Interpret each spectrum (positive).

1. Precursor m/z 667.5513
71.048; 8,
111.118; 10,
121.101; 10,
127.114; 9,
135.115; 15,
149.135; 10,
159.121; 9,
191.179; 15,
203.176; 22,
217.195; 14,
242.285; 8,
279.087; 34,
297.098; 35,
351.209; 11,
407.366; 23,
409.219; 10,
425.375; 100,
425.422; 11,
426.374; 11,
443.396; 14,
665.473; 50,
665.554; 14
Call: By mass alone: 111.118 C8H15+. No confident formula. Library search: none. tR 16.2 min.

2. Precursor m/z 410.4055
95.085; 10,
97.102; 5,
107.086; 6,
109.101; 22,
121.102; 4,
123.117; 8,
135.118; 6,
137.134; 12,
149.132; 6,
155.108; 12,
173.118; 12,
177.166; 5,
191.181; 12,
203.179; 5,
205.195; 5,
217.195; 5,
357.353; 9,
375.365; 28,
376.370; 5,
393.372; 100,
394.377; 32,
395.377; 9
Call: Precursor loses H2O + NH3 to 375.365. By mass alone: 137.134 C10H17+, 135.118 C10H15+, 123.117 C9H15+, 107.086 C8H11+, 97.102 C7H13+. No confident formula. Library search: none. tR 15.1 min.

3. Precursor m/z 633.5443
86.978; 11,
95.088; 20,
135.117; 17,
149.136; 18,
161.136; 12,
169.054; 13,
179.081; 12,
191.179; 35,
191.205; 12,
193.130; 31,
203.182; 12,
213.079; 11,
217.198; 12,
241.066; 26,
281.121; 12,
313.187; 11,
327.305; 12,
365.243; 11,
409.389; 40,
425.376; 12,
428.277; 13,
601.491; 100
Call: By mass alone: 135.117 C10H15+. No confident formula. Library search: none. tR 16.7 min.

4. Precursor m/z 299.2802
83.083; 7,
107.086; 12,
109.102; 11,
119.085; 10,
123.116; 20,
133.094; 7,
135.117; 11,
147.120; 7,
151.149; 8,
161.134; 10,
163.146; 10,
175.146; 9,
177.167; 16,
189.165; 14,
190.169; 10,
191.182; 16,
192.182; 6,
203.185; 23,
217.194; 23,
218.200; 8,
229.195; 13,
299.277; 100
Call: No confident formula. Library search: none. tR 17.9 min.

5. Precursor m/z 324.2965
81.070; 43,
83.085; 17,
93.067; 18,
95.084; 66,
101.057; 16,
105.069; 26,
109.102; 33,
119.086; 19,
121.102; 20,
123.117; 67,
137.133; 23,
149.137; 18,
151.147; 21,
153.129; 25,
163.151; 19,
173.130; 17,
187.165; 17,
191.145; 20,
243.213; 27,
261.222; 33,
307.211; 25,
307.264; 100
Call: By mass alone: 121.102 C9H13+, 109.102 C8H13+, 83.085 C6H11+. No confident formula. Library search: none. tR 11.7 min.

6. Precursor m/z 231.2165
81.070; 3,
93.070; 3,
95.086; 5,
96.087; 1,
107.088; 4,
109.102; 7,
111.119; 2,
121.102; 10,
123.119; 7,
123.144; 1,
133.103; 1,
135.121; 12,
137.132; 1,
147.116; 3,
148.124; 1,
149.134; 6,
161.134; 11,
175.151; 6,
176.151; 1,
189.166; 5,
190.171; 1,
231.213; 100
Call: No confident formula. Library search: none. tR 12.8 min.

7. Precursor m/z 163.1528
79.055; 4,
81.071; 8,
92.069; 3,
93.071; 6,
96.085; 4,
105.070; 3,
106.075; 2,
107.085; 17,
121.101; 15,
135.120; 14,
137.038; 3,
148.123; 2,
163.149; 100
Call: Precursor loses C2H4 to 135.120. By mass alone: 92.069 C3H10NO2+. No confident formula. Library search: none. tR 16.9 min.

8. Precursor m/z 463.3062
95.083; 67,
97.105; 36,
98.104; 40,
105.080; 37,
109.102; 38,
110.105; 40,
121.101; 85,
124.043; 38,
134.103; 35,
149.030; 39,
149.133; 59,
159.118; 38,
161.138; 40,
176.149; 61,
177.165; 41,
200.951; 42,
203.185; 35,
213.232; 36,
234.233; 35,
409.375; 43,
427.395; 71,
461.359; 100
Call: By mass alone: 149.133 C11H17+, 109.102 C8H13+. No confident formula. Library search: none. tR 14.4 min.

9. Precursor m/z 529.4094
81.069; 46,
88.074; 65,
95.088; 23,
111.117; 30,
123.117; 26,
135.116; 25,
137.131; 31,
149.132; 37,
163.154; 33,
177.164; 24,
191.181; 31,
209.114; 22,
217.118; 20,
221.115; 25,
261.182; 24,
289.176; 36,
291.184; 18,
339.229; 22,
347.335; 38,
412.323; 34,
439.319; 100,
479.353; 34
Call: By mass alone: 163.154 C6H19N4O+, 123.117 C9H15+, 111.117 C8H15+, 88.074 C4H10NO+. No confident formula. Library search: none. tR 15.0 min.

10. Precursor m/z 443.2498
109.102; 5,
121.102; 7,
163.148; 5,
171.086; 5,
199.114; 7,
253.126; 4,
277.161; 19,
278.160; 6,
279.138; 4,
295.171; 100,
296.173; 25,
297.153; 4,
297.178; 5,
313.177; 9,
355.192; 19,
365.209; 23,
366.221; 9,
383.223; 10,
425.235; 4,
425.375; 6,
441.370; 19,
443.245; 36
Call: By mass alone: 121.102 C9H13+. Ranked ion formulas (unconfirmed): C20H35N4O7+, score 0.11. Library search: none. tR 11.5 min.

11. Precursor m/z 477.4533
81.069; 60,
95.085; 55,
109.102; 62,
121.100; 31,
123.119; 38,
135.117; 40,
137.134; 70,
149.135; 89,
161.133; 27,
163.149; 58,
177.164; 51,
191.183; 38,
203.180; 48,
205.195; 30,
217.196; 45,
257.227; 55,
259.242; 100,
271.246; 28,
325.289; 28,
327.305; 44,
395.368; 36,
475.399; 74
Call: By mass alone: 163.149 C12H19+, 137.134 C10H17+, 135.117 C10H15+, 109.102 C8H13+. No confident formula. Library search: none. tR 18.0 min.

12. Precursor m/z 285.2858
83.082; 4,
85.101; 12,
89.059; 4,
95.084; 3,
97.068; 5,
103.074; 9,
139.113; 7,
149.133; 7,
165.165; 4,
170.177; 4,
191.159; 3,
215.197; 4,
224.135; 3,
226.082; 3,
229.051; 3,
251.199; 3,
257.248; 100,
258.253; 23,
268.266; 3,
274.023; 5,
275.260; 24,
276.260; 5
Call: By mass alone: 85.101 C6H13+. No confident formula. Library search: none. tR 14.3 min.

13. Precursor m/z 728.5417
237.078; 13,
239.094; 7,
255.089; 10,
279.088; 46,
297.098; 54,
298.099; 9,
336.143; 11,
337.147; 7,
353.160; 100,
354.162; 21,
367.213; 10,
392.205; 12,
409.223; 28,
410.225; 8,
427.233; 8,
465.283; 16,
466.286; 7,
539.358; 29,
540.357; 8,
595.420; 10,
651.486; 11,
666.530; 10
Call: Tentative composition C44H74NO7+. Another ion of the same compound would help confirm this. Confidence 0.54. tR 16.7 min.

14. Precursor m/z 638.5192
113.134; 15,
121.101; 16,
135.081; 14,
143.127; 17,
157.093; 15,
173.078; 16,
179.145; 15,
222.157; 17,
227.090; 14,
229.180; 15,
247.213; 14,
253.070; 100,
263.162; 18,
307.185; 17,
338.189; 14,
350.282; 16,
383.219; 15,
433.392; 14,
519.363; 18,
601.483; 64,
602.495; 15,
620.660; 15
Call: Precursor loses 2 H2O to 602.495. By mass alone: 113.134 C8H17+. No confident formula. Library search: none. tR 15.2 min.

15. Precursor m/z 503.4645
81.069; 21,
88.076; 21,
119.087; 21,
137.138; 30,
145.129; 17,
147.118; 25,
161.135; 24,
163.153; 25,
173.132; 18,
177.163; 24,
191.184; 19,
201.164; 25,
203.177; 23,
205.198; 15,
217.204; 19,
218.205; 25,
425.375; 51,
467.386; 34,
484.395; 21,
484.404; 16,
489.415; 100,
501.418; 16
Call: By mass alone: 163.153 C6H19N4O+, 88.076 C4H10NO+. No confident formula. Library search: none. tR 14.2 min.

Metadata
Species: Euphorbia amygdaloides
Mass spectrometer: Maxis II q-TOF
Preparation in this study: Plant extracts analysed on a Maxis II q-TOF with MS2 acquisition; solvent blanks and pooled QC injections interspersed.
Material: stem
Dataset: Various plant parts
Tags: Euphorbia, LC-MS
Repository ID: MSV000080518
